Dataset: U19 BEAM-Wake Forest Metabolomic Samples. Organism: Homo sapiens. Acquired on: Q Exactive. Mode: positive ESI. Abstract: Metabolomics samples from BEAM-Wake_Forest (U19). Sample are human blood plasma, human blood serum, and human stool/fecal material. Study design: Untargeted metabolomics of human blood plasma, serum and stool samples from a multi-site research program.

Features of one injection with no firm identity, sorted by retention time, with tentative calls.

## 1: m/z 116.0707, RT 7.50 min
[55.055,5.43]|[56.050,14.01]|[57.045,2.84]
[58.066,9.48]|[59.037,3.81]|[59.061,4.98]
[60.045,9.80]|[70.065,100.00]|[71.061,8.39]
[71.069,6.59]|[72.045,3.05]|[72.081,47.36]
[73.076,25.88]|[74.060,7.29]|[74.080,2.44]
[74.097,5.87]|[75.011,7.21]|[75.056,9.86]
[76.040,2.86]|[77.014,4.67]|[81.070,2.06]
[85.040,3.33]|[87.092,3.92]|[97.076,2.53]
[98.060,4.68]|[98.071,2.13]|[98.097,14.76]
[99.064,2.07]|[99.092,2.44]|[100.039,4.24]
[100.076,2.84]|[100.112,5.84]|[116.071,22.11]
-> [M+H]+ of C5H9NO2, probably Proline, O=C(O)C1CCCN1.
Possible structures for C5H9NO2 [M+H]+ (probability): 0.70 Proline, O=C(O)C1CCCN1 | 0.05 2-(prop-1-enylamino)acetic acid, CC=CNCC(=O)O | 0.25 none of these
Peaks: 55.055 C4H7+ loss of CH3NO2 | 56.050 C3H6N+ loss of C2H4O2 | 58.066 C3H8N+ loss of C2H2O2 | 60.045 C2H6NO+ loss of C3H4O | 70.065 C4H8N+ pyrrolinium (proline/pyrrolidine immonium) | 72.081 C4H10N+ loss of CO2 | 74.060 C3H8NO+ loss of C2H2O | 98.060 C5H8NO+ loss of H2O | 100.039 C4H6NO2+ loss of CH4 | 116.071 precursor

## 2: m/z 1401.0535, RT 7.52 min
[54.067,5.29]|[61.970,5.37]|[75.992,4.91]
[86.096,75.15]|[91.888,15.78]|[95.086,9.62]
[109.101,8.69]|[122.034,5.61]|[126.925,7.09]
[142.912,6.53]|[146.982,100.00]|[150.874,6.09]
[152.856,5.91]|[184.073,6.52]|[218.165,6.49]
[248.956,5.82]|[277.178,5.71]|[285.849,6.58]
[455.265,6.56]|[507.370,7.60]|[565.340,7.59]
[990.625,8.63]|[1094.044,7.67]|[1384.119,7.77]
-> Small ions: 109.101 C8H13+, 95.086 C7H11+, 86.096 C5H12N+.

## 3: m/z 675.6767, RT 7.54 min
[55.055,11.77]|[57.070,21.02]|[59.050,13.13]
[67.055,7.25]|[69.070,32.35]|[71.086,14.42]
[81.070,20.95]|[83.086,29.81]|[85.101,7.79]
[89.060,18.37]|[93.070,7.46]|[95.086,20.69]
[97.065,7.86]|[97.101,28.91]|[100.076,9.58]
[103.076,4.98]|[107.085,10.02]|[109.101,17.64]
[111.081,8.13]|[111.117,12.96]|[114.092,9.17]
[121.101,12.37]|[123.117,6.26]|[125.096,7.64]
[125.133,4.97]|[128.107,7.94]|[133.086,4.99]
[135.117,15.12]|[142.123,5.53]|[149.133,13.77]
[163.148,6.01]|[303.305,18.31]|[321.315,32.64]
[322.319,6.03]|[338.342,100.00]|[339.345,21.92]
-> Tentative composition C44H87N2O2+.
Peaks: 55.055 C4H7+ | 57.070 C4H9+ | 59.050 C3H7O+ | 67.055 C5H7+ | 69.070 C5H9+ | 71.086 C5H11+ | 81.070 C6H9+ | 83.086 C6H11+ | 85.101 C6H13+ | 93.070 C7H9+ | 95.086 C7H11+ | 97.065 C6H9O+ | 97.101 C7H13+ | 100.076 C5H10NO+ | 103.076 C5H11O2+ | 107.085 C8H11+ | 109.101 C8H13+ | 111.081 C7H11O+ | 111.117 C8H15+ | 114.092 C6H12NO+ | 121.101 C9H13+ | 123.117 C9H15+ | 125.096 C8H13O+ | 125.133 C9H17+ | 128.107 C7H14NO+ | 135.117 C10H15+ | 142.123 C8H16NO+ | 149.133 C11H17+ | 163.148 C12H19+ | 303.305 C22H39+ | 321.315 C22H41O+ | 338.342 C22H44NO+

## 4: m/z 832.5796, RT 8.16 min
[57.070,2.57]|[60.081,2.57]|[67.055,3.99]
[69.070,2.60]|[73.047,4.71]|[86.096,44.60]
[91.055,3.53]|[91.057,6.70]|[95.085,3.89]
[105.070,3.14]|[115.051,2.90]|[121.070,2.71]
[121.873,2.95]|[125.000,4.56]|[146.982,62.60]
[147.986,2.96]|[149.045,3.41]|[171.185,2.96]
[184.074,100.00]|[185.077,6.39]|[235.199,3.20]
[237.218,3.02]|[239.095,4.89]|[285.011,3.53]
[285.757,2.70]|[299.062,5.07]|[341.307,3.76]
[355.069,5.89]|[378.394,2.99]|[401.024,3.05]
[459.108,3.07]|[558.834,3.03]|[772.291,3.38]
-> Tentative composition C46H84NNaO8P+.
Peaks: 86.096 C5H12N+ | 146.982 C2H5NaO4P+

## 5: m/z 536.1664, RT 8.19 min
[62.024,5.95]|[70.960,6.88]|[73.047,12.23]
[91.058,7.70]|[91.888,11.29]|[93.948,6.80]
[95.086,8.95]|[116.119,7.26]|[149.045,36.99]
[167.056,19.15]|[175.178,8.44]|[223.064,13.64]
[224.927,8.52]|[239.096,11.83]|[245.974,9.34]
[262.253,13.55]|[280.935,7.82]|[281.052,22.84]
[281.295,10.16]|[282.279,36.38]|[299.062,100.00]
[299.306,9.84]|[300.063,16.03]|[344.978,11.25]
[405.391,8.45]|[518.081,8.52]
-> Small ions: 116.119 C5H14N3+, 95.086 C7H11+.

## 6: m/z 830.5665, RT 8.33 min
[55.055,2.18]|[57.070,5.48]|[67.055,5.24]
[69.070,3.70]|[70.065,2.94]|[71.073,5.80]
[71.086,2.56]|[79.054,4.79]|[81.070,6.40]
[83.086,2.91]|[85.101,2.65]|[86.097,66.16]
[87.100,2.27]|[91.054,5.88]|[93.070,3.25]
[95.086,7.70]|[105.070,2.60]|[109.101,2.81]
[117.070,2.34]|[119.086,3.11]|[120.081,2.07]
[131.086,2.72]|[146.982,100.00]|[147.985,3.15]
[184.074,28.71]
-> C46H82NNaO8P+; most likely C46H82NO8P as [M+Na]+. No structure assigned. Likely class: Glycerophospholipids.
Peaks: 57.070 C4H9+ | 67.055 C5H7+ | 79.054 C6H7+ | 81.070 C6H9+ | 86.097 C5H12N+ | 91.054 C7H7+ | 95.086 C7H11+ | 146.982 C2H5NaO4P+

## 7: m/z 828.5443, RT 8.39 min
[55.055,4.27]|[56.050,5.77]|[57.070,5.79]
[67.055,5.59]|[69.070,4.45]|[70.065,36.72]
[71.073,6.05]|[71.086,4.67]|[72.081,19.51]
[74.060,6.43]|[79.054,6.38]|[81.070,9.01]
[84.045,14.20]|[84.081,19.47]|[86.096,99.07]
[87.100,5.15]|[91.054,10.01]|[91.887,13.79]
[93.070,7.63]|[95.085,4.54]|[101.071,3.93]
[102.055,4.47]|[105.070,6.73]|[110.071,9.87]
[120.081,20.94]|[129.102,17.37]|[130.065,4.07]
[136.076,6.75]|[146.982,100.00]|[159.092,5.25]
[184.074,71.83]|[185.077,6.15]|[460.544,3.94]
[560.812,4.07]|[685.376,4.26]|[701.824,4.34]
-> Small ions: 159.092 C10H11N2+, 136.076 C8H10NO+, 129.102 C6H13N2O+, 120.081 C8H10N+, 110.071 C5H8N3+, 105.070 C8H9+, 93.070 C7H9+, 91.054 C7H7+, 86.096 C5H12N+, 84.081 C5H10N+, 84.045 C4H6NO+, 81.070 C6H9+, 79.054 C6H7+, 74.060 C3H8NO+, 72.081 C4H10N+, 70.065 C4H8N+, 67.055 C5H7+, 57.070 C4H9+, 56.050 C3H6N+. Often a marker: 120.081 (phenylalanine immonium), 84.081 (lysine or pipecolate immonium), 70.065 (proline immonium); isomers are possible.

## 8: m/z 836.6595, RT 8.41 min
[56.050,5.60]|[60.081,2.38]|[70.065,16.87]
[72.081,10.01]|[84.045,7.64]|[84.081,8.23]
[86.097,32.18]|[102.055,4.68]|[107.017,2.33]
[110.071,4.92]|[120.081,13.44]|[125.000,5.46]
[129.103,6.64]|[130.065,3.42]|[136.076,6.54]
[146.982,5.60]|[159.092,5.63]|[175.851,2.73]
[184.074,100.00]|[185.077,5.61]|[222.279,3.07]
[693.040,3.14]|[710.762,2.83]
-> Small ions: 159.092 C10H11N2+, 136.076 C8H10NO+, 129.103 C6H13N2O+, 120.081 C8H10N+, 86.097 C5H12N+, 84.081 C5H10N+, 84.045 C4H6NO+, 72.081 C4H10N+, 70.065 C4H8N+, 56.050 C3H6N+. Often a marker: 70.065 (proline immonium); isomers are possible.
